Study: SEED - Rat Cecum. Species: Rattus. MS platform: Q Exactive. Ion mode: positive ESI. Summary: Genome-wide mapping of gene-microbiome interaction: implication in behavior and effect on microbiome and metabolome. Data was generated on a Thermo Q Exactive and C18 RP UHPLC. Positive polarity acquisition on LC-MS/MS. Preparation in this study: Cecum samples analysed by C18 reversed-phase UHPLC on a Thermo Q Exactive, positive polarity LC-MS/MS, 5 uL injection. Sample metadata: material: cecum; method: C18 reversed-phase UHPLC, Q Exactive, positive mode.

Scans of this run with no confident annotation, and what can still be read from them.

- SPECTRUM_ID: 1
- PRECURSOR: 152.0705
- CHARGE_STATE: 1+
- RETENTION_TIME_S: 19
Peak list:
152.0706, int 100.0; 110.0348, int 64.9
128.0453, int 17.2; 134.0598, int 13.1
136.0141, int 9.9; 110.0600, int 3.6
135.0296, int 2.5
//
Ion formula probably C8H10NO2+.

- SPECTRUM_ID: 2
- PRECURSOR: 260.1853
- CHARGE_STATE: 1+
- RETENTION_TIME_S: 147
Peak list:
74.0602, int 100.0 (C3H8NO+); 84.0809, int 17.3 (C5H10N+)
112.0391, int 8.4 (C5H6NO2+); 86.0966, int 6.1 (C5H12N+)
169.1284, int 4.6; 73.0180, int 4.1
139.0325, int 4.0; 51.9461, int 3.9
//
Ion formula probably C13H26NO4+.

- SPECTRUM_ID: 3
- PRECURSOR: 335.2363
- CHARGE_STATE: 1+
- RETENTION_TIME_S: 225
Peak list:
335.2365, int 100.0 (C24H31O+ precursor); 210.1123, int 37.6
317.2251, int 19.8 (C24H29+ (H2O lost)); 209.1329, int 10.9 (C16H17+)
307.2425, int 8.7 (C23H31+ (CO lost)); 123.0802, int 7.8 (C8H11O+)
223.1485, int 7.3 (C17H19+); 159.1167, int 6.7 (C12H15+)
81.0699, int 4.3 (C6H9+); 211.1475, int 3.9 (C16H19+)
195.1163, int 3.8 (C15H15+); 145.1013, int 3.7 (C11H13+)
157.1013, int 3.6 (C12H13+); 241.1580, int 3.4 (C17H21O+ (C7H10 lost))
95.0855, int 3.2 (C7H11+); 105.0700, int 3.2 (C8H9+)
199.1486, int 3.0 (C15H19+); 225.1636, int 2.8 (C17H21+)
//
Ion formula probably C24H31O+. A better scan would help confirm this.

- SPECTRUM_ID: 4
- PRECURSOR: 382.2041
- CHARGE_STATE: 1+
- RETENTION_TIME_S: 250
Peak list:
175.1485, int 100.0 (C13H19+); 229.1950, int 49.9 (C17H25+)
145.1015, int 31.0 (C11H13+); 119.0854, int 17.7 (C9H11+)
131.0854, int 16.5 (C10H11+); 95.0854, int 15.8 (C7H11+)
81.0700, int 15.6 (C6H9+); 133.1006, int 14.7 (C10H13+)
257.1889, int 13.5 (C18H25O+); 72.0811, int 13.2 (C4H10N+)
159.1171, int 13.0 (C12H15+); 135.1162, int 12.4 (C10H15+)
239.1804, int 12.2 (C18H23+); 382.2078, int 11.9 (C20H32NO4S+ precursor)
93.0700, int 11.6 (C7H9+); 173.1334, int 10.7
97.0650, int 9.1 (C6H9O+); 325.3091, int 8.4
//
Ion formula probably C20H32NO4S+.

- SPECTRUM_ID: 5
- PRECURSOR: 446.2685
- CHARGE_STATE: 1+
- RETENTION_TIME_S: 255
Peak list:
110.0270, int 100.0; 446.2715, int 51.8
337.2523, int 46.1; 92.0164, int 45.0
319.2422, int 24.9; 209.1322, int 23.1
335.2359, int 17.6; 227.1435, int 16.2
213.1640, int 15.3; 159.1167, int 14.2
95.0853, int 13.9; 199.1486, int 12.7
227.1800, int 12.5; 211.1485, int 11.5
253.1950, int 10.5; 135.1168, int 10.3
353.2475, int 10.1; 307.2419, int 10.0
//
Fragments with one fitting formula: 159.1167 C12H15+, 135.1168 C10H15+, 95.0853 C7H11+.

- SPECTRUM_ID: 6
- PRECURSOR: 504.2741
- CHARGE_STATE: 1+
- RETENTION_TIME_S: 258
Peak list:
148.0038, int 100.0; 486.2625, int 23.9 (C26H41NNaO4S+ (H2O lost))
487.2706, int 3.9; 440.3134, int 3.8
481.2433, int 3.3; 366.0994, int 3.0
//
Ion formula probably C26H43NNaO5S+. Class: Steroids and steroid derivatives.
Structure candidates for C26H43NO5S [M+Na]+, most likely first: CC(CCC(=O)NCCS(=O)(=O)O)C1CCC2C3CC=C4CC(O)CCC4(C)C3CCC12C: 0.17; none of these: 0.83

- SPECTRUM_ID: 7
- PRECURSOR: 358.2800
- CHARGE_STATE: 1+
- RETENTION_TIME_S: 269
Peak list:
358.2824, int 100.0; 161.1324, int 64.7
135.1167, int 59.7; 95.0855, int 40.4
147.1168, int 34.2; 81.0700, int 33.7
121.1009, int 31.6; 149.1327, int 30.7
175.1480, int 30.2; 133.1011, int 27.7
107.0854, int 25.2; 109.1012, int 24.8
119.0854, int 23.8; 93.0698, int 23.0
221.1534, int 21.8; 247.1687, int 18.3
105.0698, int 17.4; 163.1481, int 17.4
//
Fragments with one fitting formula: 149.1327 C11H17+, 147.1168 C11H15+, 135.1167 C10H15+, 133.1011 C10H13+, 121.1009 C9H13+, 119.0854 C9H11+, 109.1012 C8H13+, 107.0854 C8H11+, 105.0698 C8H9+, 95.0855 C7H11+, 93.0698 C7H9+, 81.0700 C6H9+.

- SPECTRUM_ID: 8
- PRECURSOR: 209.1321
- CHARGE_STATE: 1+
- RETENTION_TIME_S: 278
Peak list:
209.1326, int 100.0 (C16H17+ precursor); 84.9599, int 25.0
194.1090, int 12.3 (C15H14+•); 179.0852, int 5.6 (C14H11+ (C2H6 lost))
107.0854, int 4.6 (C8H11+); 149.0600, int 4.5
93.0698, int 4.4 (C7H9+); 191.1426, int 4.3
95.0855, int 4.2 (C7H11+); 67.0546, int 3.7 (C5H7+)
121.1014, int 3.5 (C9H13+ (C7H4 lost)); 148.8194, int 3.0
57.0488, int 2.4
//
Ion formula C16H17+; adduct and structure open. A better scan would help confirm this.

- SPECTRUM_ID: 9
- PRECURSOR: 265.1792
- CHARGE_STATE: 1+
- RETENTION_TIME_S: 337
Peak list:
265.1796, int 100.0 (C16H25O3+ precursor); 119.0857, int 60.9 (C9H11+)
57.0704, int 40.8 (C4H9+); 201.1635, int 16.6 (C15H21+ (CH2O2 + H2O lost))
219.1732, int 11.2 (C15H23O+ (CH2O2 lost)); 253.8538, int 8.1
226.9481, int 8.0; 145.1018, int 7.2 (C11H13+)
111.8469, int 7.2; 252.2182, int 7.0
123.0407, int 6.8; 125.0456, int 6.8
137.8443, int 6.6
//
Ion C16H25O3+, likely [M+H]+ of C16H24O3; structure open.

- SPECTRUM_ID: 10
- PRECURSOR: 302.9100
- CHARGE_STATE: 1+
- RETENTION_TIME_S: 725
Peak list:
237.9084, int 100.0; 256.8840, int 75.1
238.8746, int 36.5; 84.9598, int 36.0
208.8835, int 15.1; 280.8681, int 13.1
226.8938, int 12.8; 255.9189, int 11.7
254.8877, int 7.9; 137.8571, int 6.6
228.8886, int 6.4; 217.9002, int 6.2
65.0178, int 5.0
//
Likely inorganic or metal-containing ion.
